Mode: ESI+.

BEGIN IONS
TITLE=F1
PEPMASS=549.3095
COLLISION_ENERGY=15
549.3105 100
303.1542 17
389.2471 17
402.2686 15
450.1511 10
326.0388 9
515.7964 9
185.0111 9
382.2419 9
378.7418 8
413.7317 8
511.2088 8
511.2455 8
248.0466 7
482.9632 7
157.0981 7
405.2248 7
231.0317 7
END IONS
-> Likely multiply charged ion. This ion alone may not settle the call. (p = 0.90) The spectrum may be mixed. Retention 8.3 min.

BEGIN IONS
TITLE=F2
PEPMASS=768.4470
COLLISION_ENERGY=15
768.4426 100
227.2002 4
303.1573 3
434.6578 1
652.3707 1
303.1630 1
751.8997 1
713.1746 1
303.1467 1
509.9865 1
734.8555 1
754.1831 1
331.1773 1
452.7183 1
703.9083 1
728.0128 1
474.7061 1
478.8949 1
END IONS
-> Likely multiply charged ion. This ion alone may not settle the call. (p = 0.90) The spectrum may be mixed. Retention 8.3 min.

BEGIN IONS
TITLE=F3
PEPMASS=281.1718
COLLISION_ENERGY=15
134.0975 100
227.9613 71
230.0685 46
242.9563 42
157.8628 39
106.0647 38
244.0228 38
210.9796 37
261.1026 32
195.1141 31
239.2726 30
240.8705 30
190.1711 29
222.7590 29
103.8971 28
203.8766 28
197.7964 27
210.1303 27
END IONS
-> Formula: undetermined. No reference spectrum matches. Retention 8.3 min.

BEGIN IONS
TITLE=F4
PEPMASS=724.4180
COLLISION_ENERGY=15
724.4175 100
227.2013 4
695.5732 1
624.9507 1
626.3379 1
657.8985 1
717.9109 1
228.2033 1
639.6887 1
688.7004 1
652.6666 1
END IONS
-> Likely multiply charged ion. This ion alone may not settle the call. (p = 0.90) The spectrum may be mixed. Retention 8.4 min.

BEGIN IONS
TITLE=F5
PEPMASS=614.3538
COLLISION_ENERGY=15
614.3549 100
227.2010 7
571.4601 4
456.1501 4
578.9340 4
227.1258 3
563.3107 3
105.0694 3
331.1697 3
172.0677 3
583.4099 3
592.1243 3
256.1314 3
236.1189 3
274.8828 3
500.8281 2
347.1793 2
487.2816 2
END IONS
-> Likely multiply charged ion. This ion alone may not settle the call. (p = 0.90) The spectrum may be mixed. Retention 8.5 min.

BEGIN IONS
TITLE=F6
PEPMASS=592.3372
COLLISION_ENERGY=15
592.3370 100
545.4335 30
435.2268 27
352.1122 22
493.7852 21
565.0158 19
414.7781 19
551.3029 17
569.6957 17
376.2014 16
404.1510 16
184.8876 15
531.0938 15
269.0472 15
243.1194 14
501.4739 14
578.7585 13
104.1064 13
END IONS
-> Likely multiply charged ion. This ion alone may not settle the call. (p = 0.90) The spectrum may be mixed. Retention 8.6 min.

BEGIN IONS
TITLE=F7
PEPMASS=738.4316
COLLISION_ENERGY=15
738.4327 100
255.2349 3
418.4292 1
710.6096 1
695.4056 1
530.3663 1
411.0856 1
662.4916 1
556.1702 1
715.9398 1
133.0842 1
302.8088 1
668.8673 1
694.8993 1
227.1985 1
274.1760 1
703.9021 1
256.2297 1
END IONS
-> Likely multiply charged ion. This ion alone may not settle the call. (p = 0.90). Retention 9.0 min.

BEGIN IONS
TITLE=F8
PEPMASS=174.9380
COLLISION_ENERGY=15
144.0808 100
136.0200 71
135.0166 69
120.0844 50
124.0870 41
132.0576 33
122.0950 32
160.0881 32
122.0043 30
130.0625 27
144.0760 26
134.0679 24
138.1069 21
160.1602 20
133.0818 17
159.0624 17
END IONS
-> Formula: undetermined. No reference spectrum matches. The spectrum may be mixed. Retention 12.3 min.

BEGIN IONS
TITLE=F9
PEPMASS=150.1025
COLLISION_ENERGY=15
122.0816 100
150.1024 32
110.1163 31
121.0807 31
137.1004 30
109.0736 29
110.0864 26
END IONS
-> Ion formula probably C8H12N3+. A better scan would help confirm this. Much of the strong signal is not assigned to this ion. The spectrum may be mixed. Retention 12.9 min.

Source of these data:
Instrument: Waters SYNAPT G2-S
